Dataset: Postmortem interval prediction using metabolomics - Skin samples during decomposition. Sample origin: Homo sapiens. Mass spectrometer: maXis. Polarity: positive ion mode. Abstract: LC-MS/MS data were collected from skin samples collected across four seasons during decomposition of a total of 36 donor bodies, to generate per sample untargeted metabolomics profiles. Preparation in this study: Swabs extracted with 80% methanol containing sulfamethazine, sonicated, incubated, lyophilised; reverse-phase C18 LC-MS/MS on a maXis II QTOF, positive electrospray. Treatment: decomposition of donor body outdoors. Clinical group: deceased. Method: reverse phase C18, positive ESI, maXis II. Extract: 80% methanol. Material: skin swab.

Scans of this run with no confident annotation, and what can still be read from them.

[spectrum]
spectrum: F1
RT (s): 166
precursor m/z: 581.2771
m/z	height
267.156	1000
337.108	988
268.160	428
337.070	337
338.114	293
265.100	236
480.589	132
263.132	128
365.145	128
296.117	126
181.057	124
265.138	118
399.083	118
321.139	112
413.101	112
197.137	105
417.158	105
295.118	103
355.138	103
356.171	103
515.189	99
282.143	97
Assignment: Ion formula probably C31H42NaO9+. A better scan would help confirm this.
Assigned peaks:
- 417.158 = C22H25O8+
- 337.070 = C17H14NaO6+

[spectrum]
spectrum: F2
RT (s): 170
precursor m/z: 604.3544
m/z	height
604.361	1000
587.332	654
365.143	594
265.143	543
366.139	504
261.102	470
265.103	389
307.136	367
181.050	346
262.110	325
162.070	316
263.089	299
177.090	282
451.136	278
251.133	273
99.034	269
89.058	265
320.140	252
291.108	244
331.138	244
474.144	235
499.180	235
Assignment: Neutral losses: NH3 to 587.332. Small ions: 89.058 C4H9O2+. Possible markers: 89.058 (polyethylene glycol unit).

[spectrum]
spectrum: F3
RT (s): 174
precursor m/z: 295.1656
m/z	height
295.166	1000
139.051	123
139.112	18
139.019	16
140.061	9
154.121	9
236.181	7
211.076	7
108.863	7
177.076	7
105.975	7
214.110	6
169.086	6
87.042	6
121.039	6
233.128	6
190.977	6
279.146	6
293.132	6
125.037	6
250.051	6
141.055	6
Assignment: Tentative formulas, best first: C15H23N2O4+ 0.14.

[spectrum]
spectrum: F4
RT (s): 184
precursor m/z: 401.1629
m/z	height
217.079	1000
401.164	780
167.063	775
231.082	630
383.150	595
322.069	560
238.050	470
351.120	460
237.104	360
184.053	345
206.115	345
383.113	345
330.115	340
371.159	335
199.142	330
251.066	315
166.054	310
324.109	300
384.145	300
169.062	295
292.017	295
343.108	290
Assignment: Ion formula probably C22H25O7+. A better scan would help confirm this. Some main peaks are unassigned, so the spectrum may be mixed.

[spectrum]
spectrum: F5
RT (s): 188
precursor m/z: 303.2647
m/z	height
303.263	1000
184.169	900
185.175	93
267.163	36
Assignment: Tentatively CCCCCCCC(=O)NCCC[N+](C)(C)CC(O)CO (C16H35N2O3, [M]+).
Assigned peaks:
- 303.263 = C16H35N2O3+ precursor
- 184.169 = C11H22NO+
Ranked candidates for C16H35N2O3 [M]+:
- CCCCCCCC(=O)NCCC[N+](C)(C)CC(O)CO: 51%
- none of these: 49%

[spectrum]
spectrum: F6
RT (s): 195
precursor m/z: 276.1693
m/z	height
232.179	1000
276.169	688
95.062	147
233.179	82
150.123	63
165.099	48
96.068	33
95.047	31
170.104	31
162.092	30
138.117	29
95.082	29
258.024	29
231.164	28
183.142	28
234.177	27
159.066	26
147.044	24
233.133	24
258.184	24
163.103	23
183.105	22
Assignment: Neutral losses: CO2 to 232.179. Small ions: 95.062 C5H7N2+. Tentative formulas, best first: C15H22N3O2+ 0.34.

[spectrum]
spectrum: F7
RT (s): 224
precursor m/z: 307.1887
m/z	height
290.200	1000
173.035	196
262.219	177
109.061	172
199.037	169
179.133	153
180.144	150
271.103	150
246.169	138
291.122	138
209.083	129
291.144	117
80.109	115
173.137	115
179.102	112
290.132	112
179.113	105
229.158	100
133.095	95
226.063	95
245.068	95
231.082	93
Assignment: Ion formula probably C16H28NaO4+. This ion alone may not settle the call. Some main peaks are unassigned, so the spectrum may be mixed.

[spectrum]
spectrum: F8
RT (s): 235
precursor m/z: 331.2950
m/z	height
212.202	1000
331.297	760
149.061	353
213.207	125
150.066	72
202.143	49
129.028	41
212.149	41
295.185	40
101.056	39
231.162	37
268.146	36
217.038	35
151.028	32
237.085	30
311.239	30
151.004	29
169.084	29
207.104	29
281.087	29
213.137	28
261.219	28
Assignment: Tentative formulas, best first: C18H39N2O3+ 0.32.

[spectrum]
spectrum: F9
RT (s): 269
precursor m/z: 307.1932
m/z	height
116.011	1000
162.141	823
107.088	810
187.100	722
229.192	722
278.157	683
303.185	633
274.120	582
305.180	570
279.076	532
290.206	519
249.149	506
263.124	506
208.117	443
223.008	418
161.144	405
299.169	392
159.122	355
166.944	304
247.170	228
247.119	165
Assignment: Ion formula probably C18H27O4+. A better scan would help confirm this. Some main peaks are unassigned, so the spectrum may be mixed.

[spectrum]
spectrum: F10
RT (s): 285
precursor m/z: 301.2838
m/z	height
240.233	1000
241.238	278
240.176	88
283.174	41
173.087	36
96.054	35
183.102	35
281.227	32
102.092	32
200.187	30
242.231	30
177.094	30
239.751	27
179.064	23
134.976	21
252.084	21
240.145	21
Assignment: Tentative formulas, best first: C17H37N2O2+ 0.23.

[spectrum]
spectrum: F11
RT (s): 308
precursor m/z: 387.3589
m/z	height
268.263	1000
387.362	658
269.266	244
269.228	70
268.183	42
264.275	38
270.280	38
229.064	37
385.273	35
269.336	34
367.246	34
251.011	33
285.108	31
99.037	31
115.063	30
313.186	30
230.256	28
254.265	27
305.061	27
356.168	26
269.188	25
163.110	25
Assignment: [M]+ of C22H47N2O3; a weak lead is CCCCCCCCCCCCCC(=O)NCCC[N+](C)(C)CC(O)CO or something close to it. A better scan would help confirm this.
Assigned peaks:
- 387.362 = C22H47N2O3+ precursor
- 268.263 = C17H34NO+
Ranked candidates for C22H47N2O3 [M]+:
- CCCCCCCCCCCCCC(=O)NCCC[N+](C)(C)CC(O)CO: 67%
- none of these: 33%

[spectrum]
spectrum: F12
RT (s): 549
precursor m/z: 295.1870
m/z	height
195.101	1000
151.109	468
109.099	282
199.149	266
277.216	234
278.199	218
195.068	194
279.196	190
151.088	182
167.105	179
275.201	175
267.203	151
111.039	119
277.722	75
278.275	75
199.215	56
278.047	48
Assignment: Ion formula probably C17H27O4+. This spectrum alone may not be enough to confirm it.

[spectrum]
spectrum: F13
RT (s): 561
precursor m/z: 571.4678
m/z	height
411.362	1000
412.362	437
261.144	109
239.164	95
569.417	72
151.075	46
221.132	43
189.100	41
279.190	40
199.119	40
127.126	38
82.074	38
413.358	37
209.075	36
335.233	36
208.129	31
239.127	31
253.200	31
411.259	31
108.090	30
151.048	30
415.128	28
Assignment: Tentative formulas, best first: C32H63N2O6+ 0.13.

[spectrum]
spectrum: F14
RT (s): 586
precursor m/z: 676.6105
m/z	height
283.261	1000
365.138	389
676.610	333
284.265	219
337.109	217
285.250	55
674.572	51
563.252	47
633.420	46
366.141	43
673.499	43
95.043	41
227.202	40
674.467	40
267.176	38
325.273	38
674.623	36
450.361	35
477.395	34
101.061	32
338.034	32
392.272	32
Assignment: [M+NH4]+ of C39H78O7; a weak lead is CCCCCCCCCCCCCCCC(=O)OCCOCCOCCOCCOCCOCCCCCCCCCCCCC or something close to it.
Assigned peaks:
- 676.610 = C39H82NO7+ precursor
- 283.261 = C18H35O2+
Ranked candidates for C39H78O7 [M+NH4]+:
- CCCCCCCCCCCCCCCC(=O)OCCOCCOCCOCCOCCOCCCCCCCCCCCCC: 69%
- none of these: 31%
